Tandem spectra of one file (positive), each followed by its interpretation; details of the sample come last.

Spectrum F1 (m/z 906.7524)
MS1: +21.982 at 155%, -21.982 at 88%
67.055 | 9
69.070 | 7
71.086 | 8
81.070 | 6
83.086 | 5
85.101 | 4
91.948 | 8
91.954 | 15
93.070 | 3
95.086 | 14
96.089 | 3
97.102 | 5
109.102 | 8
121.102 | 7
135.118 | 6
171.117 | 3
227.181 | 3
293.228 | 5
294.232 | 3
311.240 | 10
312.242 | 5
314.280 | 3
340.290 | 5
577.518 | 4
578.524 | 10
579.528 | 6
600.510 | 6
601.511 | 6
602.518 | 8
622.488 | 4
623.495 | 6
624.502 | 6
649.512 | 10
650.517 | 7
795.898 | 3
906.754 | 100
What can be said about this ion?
Ion formula probably C58H100NO6+. This scan alone may not settle the call. Confidence 0.72. Elutes at 20.6 min. Collision energy 27.5.
Peak assignments: m/z 67.055 C5H7+ | m/z 69.070 C5H9+ | m/z 71.086 C5H11+ | m/z 81.070 C6H9+ | m/z 83.086 C6H11+ | m/z 85.101 C6H13+ | m/z 93.070 C7H9+ | m/z 95.086 C7H11+ | m/z 97.102 C7H13+ | m/z 109.102 C8H13+ | m/z 121.102 C9H13+ | m/z 135.118 C10H15+ | m/z 171.117 C13H15+ | m/z 227.181 C17H23+ | m/z 293.228 C22H29+ | m/z 311.240 C22H31O+ | m/z 577.518 C37H69O4+ | m/z 600.510 C39H68O4+• | m/z 601.511 C38H67NO4+• | m/z 602.518 C38H68NO4+ | m/z 622.488 C40H64NO4+ | m/z 623.495 C40H65NO4+• | m/z 624.502 C40H66NO4+ | m/z 649.512 C42H67NO4+• | m/z 650.517 C42H68NO4+ | m/z 906.754 precursor

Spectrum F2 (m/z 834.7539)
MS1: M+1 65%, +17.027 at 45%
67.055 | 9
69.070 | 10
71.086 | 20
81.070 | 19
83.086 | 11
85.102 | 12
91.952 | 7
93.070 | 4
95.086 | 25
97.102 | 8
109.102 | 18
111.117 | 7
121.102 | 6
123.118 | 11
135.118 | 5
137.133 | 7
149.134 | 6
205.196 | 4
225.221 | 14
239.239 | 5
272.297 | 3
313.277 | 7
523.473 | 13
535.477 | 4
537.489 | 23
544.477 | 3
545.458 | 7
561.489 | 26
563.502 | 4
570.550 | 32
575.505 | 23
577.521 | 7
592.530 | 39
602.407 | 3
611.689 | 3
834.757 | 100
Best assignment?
Ion formula probably C52H100NO6+. Confidence 0.58. Elutes at 20.6 min. Collision energy 27.5.
Peak assignments: m/z 67.055 C5H7+ | m/z 69.070 C5H9+ | m/z 71.086 C5H11+ | m/z 81.070 C6H9+ | m/z 83.086 C6H11+ | m/z 85.102 C6H13+ | m/z 93.070 C7H9+ | m/z 95.086 C7H11+ | m/z 97.102 C7H13+ | m/z 109.102 C8H13+ | m/z 111.117 C8H15+ | m/z 121.102 C9H13+ | m/z 123.118 C9H15+ | m/z 135.118 C10H15+ | m/z 137.133 C10H17+ | m/z 149.134 C11H17+ | m/z 205.196 C15H25+ | m/z 225.221 C15H29O+ | m/z 239.239 C16H31O+ | m/z 272.297 C17H38NO+ | m/z 313.277 C22H35N+• | m/z 523.473 C33H63O4+ | m/z 535.477 C34H63O4+ | m/z 537.489 C34H65O4+ | m/z 561.489 C36H65O4+ | m/z 563.502 C36H67O4+ | m/z 570.550 C35H72NO4+ | m/z 575.505 C37H67O4+ | m/z 577.521 C37H69O4+ | m/z 592.530 C37H70NO4+ | m/z 834.757 precursor

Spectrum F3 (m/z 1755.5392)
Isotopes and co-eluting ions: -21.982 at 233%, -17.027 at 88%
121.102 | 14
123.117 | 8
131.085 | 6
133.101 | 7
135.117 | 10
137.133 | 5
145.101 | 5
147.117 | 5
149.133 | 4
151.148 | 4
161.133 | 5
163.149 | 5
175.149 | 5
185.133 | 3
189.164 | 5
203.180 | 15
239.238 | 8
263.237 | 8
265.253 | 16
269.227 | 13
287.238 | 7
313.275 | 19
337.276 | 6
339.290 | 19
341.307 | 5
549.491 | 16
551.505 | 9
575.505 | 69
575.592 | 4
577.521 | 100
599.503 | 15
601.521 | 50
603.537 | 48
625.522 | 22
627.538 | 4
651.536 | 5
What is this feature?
Composition C112H204NO12+; not identified further. This ion alone may not settle the call. Some main peaks are unassigned, so the spectrum may be mixed. Elutes at 20.7 min. Collision energy 27.5.

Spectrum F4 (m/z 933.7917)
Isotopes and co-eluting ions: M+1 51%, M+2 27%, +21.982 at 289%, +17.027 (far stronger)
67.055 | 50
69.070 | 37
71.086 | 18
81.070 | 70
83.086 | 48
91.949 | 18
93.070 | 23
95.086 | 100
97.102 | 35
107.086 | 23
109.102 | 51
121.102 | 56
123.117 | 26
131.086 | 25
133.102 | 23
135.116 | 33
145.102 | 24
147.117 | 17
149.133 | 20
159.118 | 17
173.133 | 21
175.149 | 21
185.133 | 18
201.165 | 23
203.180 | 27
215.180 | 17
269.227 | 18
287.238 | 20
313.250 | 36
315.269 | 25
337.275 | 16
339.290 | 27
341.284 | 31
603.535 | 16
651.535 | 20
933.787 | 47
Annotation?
Ion formula probably C61H105O6+. Elutes at 20.7 min. Collision energy 27.5.
Peak assignments: m/z 67.055 C5H7+ | m/z 69.070 C5H9+ | m/z 71.086 C5H11+ | m/z 81.070 C6H9+ | m/z 83.086 C6H11+ | m/z 93.070 C7H9+ | m/z 95.086 C7H11+ | m/z 97.102 C7H13+ | m/z 107.086 C8H11+ | m/z 109.102 C8H13+ | m/z 121.102 C9H13+ | m/z 123.117 C9H15+ | m/z 131.086 C10H11+ | m/z 133.102 C10H13+ | m/z 135.116 C10H15+ | m/z 145.102 C11H13+ | m/z 147.117 C11H15+ | m/z 149.133 C11H17+ | m/z 159.118 C12H15+ | m/z 173.133 C13H17+ | m/z 175.149 C13H19+ | m/z 185.133 C14H17+ | m/z 201.165 C15H21+ | m/z 203.180 C15H23+ | m/z 215.180 C16H23+ | m/z 269.227 C20H29+ | m/z 287.238 C20H31O+ | m/z 315.269 C22H35O+ | m/z 337.275 C21H37O3+ | m/z 339.290 C21H39O3+ | m/z 341.284 C24H37O+ | m/z 603.535 C39H71O4+ | m/z 651.535 C43H71O4+ | m/z 933.787 precursor

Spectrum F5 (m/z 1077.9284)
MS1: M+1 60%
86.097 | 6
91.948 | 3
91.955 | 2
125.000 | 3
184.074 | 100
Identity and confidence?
Ion formula probably C65H126N2O7P+. Confidence 0.64. Elutes at 20.6 min. Collision energy 27.5.
Peak assignments: m/z 86.097 C5H12N+ | m/z 184.074 C5H15NO4P+

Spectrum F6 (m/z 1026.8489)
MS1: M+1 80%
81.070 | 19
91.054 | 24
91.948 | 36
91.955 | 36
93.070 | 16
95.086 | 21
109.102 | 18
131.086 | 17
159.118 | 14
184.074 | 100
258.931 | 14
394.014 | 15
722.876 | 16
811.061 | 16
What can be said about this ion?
Low-mass fragments fit 159.118 C12H15+, 131.086 C10H11+, 109.102 C8H13+, 95.086 C7H11+, 93.070 C7H9+, 91.054 C7H7+, 81.070 C6H9+. Commonly read as 91.054 (benzyl or tropylium), though other structures fit. Elutes at 20.7 min. Collision energy 27.5.

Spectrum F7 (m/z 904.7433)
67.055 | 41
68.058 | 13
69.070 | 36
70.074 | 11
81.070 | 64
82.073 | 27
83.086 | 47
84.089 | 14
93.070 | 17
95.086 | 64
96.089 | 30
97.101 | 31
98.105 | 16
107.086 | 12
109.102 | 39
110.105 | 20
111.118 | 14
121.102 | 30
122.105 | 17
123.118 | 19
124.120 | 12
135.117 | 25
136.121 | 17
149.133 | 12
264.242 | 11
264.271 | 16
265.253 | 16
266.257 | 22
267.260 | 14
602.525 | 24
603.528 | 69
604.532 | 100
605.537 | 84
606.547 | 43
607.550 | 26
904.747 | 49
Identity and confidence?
Composition C57H100NaO6+; not identified further. Class: Glycerolipids. What was isolated is the M+1 isotope of that ion. Confidence 0.96. The spectrum may be mixed. Elutes at 20.7 min. Collision energy 27.5.

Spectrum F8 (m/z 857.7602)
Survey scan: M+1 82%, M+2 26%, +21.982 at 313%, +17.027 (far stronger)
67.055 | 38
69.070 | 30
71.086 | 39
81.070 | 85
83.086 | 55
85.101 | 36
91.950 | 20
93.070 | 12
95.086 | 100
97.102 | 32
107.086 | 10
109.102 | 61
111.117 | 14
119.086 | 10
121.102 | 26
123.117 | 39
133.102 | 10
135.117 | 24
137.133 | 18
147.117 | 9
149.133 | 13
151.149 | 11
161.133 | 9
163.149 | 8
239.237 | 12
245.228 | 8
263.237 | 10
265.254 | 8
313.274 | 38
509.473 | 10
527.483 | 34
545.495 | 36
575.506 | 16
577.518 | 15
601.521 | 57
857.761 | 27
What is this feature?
Ion C55H101O6+, likely [M+H]+ of C55H100O6; structure open. Confidence 0.82. Elutes at 20.7 min. Collision energy 27.5.
Peak assignments: m/z 67.055 C5H7+ | m/z 69.070 C5H9+ | m/z 71.086 C5H11+ | m/z 81.070 C6H9+ | m/z 83.086 C6H11+ | m/z 85.101 C6H13+ | m/z 93.070 C7H9+ | m/z 95.086 C7H11+ | m/z 97.102 C7H13+ | m/z 107.086 C8H11+ | m/z 109.102 C8H13+ | m/z 111.117 C8H15+ | m/z 119.086 C9H11+ | m/z 121.102 C9H13+ | m/z 123.117 C9H15+ | m/z 133.102 C10H13+ | m/z 135.117 C10H15+ | m/z 137.133 C10H17+ | m/z 147.117 C11H15+ | m/z 149.133 C11H17+ | m/z 151.149 C11H19+ | m/z 161.133 C12H17+ | m/z 163.149 C12H19+ | m/z 239.237 C16H31O+ | m/z 245.228 C18H29+ | m/z 263.237 C18H31O+ | m/z 265.254 C18H33O+ | m/z 313.274 C19H37O3+ | m/z 509.473 C36H61O+ | m/z 527.483 C36H63O2+ | m/z 545.495 C36H65O3+ | m/z 575.506 C37H67O4+ | m/z 577.518 C37H69O4+ | m/z 601.521 C39H69O4+ | m/z 857.761 precursor

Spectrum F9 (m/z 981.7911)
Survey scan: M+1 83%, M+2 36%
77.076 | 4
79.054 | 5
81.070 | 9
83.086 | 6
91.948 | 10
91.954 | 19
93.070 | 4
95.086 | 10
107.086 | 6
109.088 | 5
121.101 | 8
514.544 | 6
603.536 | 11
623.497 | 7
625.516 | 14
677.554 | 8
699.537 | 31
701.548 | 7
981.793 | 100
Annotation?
Low-mass fragments fit 121.101 C9H13+, 107.086 C8H11+, 95.086 C7H11+, 93.070 C7H9+, 83.086 C6H11+, 81.070 C6H9+, 79.054 C6H7+. Elutes at 20.7 min. Collision energy 27.5.

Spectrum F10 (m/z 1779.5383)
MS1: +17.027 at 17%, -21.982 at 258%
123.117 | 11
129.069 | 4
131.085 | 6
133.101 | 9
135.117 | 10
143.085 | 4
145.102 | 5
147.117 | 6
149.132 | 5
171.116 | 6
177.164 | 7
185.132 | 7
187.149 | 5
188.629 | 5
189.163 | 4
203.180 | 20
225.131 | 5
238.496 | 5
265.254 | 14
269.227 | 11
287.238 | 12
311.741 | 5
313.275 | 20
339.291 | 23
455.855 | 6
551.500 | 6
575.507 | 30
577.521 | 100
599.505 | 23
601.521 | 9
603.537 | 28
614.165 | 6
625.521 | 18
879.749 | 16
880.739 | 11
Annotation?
Composition C114H204NO12+; not identified further. This ion alone may not settle the call. Some main peaks are unassigned, so the spectrum may be mixed. Elutes at 20.6 min. Collision energy 27.5.

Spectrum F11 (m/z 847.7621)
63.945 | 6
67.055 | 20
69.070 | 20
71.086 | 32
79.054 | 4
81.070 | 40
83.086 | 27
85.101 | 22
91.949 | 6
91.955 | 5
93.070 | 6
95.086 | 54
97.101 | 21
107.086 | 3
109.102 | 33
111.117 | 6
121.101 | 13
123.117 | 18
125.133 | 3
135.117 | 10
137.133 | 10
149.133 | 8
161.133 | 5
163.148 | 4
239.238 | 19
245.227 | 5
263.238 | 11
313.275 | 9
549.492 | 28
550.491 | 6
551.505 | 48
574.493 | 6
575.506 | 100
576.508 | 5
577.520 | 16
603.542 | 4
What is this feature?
Ion formula probably C53H100NO6+. Elutes at 20.7 min. Collision energy 27.5.

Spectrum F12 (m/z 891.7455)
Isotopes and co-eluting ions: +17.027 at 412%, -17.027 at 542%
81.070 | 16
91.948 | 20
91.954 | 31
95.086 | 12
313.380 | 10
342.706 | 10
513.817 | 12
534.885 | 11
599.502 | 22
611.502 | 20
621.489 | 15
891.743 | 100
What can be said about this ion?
Composition C56H100NaO6+; not identified further. This ion alone may not settle the call. Elutes at 20.7 min. Collision energy 27.5.

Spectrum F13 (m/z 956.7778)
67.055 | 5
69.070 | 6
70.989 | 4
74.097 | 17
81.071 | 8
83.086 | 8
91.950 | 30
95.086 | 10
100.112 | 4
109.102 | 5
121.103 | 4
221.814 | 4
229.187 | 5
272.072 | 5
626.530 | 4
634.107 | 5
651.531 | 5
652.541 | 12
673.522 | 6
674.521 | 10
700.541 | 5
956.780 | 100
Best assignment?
Ion formula probably C61H104NaO6+. What was isolated is the M+1 isotope of that ion. Elutes at 20.7 min. Collision energy 27.5.

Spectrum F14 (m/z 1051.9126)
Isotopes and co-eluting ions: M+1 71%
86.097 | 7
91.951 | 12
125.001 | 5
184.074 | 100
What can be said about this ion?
Ion C63H124N2O7P+, likely [M+NH4]+ of C63H120NO7P; structure open. Confidence 0.72. Elutes at 20.7 min. Collision energy 27.5.
Candidates for C63H123N2O7P [M+H]+, with the chance of each: CCCCCCCCC=CCCCCCCCCCCCCCC(=O)OC(C=CCCCCCCCCCCCCC)C(COP(=O)([O-])OCC[N+](C)(C)C)NC(=O)CCCCCCCCCCCCCCC: 0.06 | CCCCCCCCC=CCCCCCCCCCCCC(=O)OC(C=CCCCCCCCCCCCCC)C(COP(=O)([O-])OCC[N+](C)(C)C)NC(=O)CCCCCCCCCCCCCCCCC: 0.04 | not listed: 0.90
Peak assignments: m/z 86.097 C5H12N+ | m/z 125.001 C2H6O4P+ | m/z 184.074 C5H15NO4P+

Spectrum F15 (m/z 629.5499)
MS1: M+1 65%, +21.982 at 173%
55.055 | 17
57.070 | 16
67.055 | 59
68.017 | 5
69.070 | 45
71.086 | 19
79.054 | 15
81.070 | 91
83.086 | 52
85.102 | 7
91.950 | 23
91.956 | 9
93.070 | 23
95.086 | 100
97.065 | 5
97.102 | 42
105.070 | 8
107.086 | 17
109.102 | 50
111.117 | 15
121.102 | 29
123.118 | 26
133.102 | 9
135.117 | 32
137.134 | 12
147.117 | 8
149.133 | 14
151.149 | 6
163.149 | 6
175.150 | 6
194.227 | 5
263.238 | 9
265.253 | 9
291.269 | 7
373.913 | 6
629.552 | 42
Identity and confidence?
Ion formula probably C41H73O4+. Elutes at 20.7 min. Collision energy 27.5.
Peak assignments: m/z 55.055 C4H7+ | m/z 57.070 C4H9+ | m/z 67.055 C5H7+ | m/z 69.070 C5H9+ | m/z 71.086 C5H11+ | m/z 79.054 C6H7+ | m/z 81.070 C6H9+ | m/z 83.086 C6H11+ | m/z 85.102 C6H13+ | m/z 93.070 C7H9+ | m/z 95.086 C7H11+ | m/z 97.065 C6H9O+ | m/z 97.102 C7H13+ | m/z 105.070 C8H9+ | m/z 107.086 C8H11+ | m/z 109.102 C8H13+ | m/z 111.117 C8H15+ | m/z 121.102 C9H13+ | m/z 123.118 C9H15+ | m/z 133.102 C10H13+ | m/z 135.117 C10H15+ | m/z 137.134 C10H17+ | m/z 147.117 C11H15+ | m/z 149.133 C11H17+ | m/z 151.149 C11H19+ | m/z 163.149 C12H19+ | m/z 175.150 C13H19+ | m/z 263.238 C18H31O+ | m/z 265.253 C18H33O+ | m/z 291.269 C20H35O+ | m/z 629.552 precursor

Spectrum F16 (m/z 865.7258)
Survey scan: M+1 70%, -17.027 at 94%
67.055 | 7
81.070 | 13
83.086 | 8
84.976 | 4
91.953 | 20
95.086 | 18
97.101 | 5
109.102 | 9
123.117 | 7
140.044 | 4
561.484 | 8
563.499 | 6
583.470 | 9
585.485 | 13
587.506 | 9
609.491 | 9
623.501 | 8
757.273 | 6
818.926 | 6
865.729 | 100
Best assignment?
Composition C54H98NaO6+; not identified further. Confidence 0.95. Elutes at 20.7 min. Collision energy 27.5.
Peak assignments: m/z 67.055 C5H7+ | m/z 81.070 C6H9+ | m/z 83.086 C6H11+ | m/z 95.086 C7H11+ | m/z 97.101 C7H13+ | m/z 109.102 C8H13+ | m/z 123.117 C9H15+ | m/z 561.484 C34H66NaO4+ | m/z 563.499 C34H68NaO4+ | m/z 609.491 C38H66NaO4+ | m/z 623.501 C39H68NaO4+ | m/z 865.729 precursor

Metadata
Species: Mus musculus
Acquired on: Thermo Q Exactive Orbitrap
Sample metadata: medium: control diet; material: blood plasma; treatment: vehicle; sample source: Plasma; chromatography: Reversed phase; Thermo Acclaim C30 (150 x 2.1mm,3um); diet: ctrl
Title: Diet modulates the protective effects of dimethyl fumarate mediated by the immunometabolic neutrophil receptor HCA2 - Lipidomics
